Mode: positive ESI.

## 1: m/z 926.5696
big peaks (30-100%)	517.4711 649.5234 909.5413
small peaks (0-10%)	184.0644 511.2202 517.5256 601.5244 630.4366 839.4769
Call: Tentative composition C49H85NO13P+. Likely class: Glycerophospholipids. A better scan would help confirm this. Observed at 5.2 min.

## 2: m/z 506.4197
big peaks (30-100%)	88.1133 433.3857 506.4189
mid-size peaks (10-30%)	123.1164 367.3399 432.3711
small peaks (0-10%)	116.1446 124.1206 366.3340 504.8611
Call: Small ions: 123.1164 C9H15+, 88.1133 C5H14N+. Observed at 4.7 min.

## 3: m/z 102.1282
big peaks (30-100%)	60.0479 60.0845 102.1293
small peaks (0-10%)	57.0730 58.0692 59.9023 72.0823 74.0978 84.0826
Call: Tentative composition C6H16N+. Observed at 4.7 min.

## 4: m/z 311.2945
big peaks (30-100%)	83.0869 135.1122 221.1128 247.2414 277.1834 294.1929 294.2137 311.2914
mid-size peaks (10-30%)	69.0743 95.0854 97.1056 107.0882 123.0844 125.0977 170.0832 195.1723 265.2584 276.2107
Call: Small ions: 95.0854 C7H11+. Observed at 5.3 min.

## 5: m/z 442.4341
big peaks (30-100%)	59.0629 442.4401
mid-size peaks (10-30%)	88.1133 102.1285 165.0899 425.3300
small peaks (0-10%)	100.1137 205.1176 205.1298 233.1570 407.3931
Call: Small ions: 102.1285 C6H16N+, 88.1133 C5H14N+. Observed at 5.1 min.

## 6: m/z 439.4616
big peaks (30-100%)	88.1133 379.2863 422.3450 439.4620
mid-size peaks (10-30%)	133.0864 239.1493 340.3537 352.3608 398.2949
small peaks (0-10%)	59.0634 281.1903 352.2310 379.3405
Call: Ion formula C28H59N2O+; adduct and structure open. A better scan would help confirm this. Observed at 5.2 min.

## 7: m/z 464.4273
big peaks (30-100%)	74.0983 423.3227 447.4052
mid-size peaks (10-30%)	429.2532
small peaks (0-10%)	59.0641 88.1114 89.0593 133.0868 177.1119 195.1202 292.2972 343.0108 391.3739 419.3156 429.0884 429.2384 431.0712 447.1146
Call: Mass differences fit NH3 to 447.4052. Tentatively 2-[2-[2-(2-octadecoxyethoxy)ethoxy]ethoxy]ethanol, CCCCCCCCCCCCCCCCCCOCCOCCOCCOCCO or a related isomer (C26H54O5, [M+NH4]+). Observed at 4.6 min.

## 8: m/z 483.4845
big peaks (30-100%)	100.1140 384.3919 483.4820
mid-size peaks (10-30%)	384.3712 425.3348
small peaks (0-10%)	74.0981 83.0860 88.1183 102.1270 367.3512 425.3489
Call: Small ions: 102.1270 C6H16N+, 83.0860 C6H11+. Observed at 5.1 min.

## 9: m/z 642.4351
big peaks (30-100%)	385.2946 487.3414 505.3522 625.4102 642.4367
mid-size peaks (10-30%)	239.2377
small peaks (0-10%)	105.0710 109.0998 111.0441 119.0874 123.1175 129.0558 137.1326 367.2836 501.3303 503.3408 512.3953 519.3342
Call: Mass differences fit NH3 to 625.4102. Small ions: 105.0710 C8H9+. Ranked ion formulas (unconfirmed): C38H60NO7+ 0.76. If right, neutral C38H56O7, [M+NH4]+. Observed at 4.6 min.

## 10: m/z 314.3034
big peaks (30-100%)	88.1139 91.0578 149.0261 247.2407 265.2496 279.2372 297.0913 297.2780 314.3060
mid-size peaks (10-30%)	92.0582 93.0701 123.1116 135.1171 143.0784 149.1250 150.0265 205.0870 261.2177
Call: Mass differences fit NH3 to 297.2780. Tentative composition C19H40NO2+. A better scan would help confirm this. Observed at 4.8 min.

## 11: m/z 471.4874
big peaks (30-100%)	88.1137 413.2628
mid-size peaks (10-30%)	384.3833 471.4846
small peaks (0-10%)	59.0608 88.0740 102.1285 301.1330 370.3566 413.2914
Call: Tentative composition C29H63N2O2+. This ion alone may not settle the call. Some main peaks are unassigned, so the spectrum may be mixed. Observed at 5.1 min.

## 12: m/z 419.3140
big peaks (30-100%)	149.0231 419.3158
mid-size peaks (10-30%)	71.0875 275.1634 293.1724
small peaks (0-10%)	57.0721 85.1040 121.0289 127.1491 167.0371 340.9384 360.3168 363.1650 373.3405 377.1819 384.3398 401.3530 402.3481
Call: Tentative composition C26H43O4+. Likely class: Benzene and substituted derivatives. A better scan would help confirm this. Observed at 4.5 min.
Possible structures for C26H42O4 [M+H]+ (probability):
7% Diisononyl phthalate, CC(C)CCCCCCOC(=O)c1ccccc1C(=O)OCCCCCCC(C)C
3% bis(4,6-dimethylheptyl) benzene-1,2-dicarboxylate, CC(C)CC(C)CCCOC(=O)c1ccccc1C(=O)OCCCC(C)CC(C)C
90% other

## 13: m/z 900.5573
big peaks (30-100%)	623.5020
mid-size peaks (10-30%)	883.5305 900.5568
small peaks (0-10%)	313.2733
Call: Likely formula C47H79O13P ([M+NH4]+, ion C47H83NO13P+). Likely class: Glycerophospholipids. Observed at 5.0 min.

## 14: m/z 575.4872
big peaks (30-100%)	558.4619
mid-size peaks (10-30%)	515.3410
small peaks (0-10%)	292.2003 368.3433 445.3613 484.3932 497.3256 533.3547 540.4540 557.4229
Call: Mass differences fit NH3 to 558.4619. Tentative composition C34H63N4O3+. Observed at 4.9 min.
Possible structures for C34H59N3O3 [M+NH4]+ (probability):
13% CCCCCCCCCCCCCCCCCC(=O)Nc1cc(C(=O)NCCCC)cc(C(=O)NCCCC)c1 (in silico)
87% other

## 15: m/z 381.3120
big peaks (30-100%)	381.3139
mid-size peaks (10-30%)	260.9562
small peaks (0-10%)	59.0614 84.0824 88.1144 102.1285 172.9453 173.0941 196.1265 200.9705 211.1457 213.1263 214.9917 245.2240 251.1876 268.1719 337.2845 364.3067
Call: Small ions: 102.1285 C6H16N+, 59.0614 C2H7N2+. Observed at 5.1 min.

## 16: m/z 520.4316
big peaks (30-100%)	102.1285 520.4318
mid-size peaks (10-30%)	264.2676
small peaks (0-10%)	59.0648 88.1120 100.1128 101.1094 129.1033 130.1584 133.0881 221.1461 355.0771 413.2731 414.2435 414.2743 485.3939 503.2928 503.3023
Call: Small ions: 130.1584 C8H20N+, 129.1033 C6H13N2O+, 102.1285 C6H16N+, 100.1128 C6H14N+, 88.1120 C5H14N+. Ranked ion formulas (unconfirmed): C32H58NO4+ 0.23. Observed at 4.7 min.

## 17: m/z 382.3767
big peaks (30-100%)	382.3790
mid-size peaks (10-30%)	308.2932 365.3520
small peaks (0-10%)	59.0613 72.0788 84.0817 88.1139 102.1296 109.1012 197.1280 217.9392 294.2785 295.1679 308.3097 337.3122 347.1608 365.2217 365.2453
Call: Mass differences fit NH3 to 365.3520. Tentative composition C23H48N3O+. A better scan would help confirm this. Observed at 4.7 min.

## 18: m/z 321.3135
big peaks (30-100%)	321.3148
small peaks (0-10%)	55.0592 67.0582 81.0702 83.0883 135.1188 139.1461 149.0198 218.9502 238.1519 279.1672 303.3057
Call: Mass differences fit H2O to 303.3057. Fragments: 303.3057 C22H39+, 81.0702 C6H9+. Tentative composition C22H41O+. Observed at 4.5 min.

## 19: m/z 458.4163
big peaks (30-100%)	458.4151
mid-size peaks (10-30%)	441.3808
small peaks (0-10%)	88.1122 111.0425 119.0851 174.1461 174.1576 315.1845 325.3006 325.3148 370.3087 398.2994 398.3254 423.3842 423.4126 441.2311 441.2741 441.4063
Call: Small ions: 119.0851 C9H11+, 88.1122 C5H14N+. Observed at 5.2 min.

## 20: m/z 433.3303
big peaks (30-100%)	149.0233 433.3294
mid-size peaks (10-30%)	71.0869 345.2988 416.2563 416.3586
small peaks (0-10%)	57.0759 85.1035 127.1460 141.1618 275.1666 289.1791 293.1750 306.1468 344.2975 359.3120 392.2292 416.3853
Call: Ion formula C27H45O4+; adduct and structure open. A better scan would help confirm this. Observed at 5.0 min.

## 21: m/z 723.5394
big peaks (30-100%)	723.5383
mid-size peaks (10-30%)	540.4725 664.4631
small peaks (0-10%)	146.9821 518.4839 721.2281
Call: Ion formula C39H77N2NaO6P+; adduct and structure open. A better scan would help confirm this. Observed at 5.2 min.

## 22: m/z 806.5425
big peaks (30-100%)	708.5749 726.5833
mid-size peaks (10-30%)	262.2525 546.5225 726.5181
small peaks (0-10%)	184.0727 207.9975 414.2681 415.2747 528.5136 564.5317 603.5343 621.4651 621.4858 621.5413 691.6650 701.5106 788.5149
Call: Fragment formulas: 546.5225 C36H68NO2+, 262.2525 C18H32N+. Ion formula C42H80NO11S+; adduct and structure open. Observed at 5.0 min.

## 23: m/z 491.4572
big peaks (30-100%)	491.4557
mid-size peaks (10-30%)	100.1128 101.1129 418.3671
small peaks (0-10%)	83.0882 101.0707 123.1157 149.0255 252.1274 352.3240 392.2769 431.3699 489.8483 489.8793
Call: Tentatively CCCCCCCCCCCCCCCCCCC1CC(=O)N(C2CC(C)(C)NC(C)(C)C2)C1=O or a related isomer (C31H58N2O2, [M+H]+). Observed at 4.8 min.
Possible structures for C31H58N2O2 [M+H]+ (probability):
69% CCCCCCCCCCCCCCCCCCC1CC(=O)N(C2CC(C)(C)NC(C)(C)C2)C1=O
31% other

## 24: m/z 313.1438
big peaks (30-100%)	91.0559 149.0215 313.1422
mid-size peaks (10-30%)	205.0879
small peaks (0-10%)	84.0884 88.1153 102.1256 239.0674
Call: Ion formula C19H21O4+; adduct and structure open. A better scan would help confirm this. Some main peaks are unassigned, so the spectrum may be mixed. Observed at 4.7 min.

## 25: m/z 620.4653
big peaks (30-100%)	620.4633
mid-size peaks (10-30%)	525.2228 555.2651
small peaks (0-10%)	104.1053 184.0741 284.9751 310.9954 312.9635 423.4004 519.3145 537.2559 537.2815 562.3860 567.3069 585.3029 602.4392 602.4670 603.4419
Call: Tentative composition C33H67NO7P+. Observed at 4.9 min.

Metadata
Source: Mus musculus
Sample metadata: enos background: +/+; health: diabetic; material: sciatic nerve; genotype: db/db
Dataset: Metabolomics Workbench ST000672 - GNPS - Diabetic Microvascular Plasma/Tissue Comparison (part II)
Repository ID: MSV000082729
